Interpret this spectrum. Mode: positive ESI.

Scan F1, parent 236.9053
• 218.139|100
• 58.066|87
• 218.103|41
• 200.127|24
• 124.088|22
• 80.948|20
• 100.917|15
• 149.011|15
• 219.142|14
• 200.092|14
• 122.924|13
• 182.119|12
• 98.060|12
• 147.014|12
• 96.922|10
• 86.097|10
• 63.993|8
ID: Unassigned. It comes off at 0.3 min.

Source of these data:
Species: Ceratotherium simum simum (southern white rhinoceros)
Acquired on: Q Exactive
Preparation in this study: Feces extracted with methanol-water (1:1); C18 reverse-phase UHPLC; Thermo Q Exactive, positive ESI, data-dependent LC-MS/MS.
Sex: female
Method: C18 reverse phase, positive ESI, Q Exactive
Extract: methanol-water (1:1)
Health: healthy
Material: feces
Study: SD Zoo - Rhino fecal samples 2019
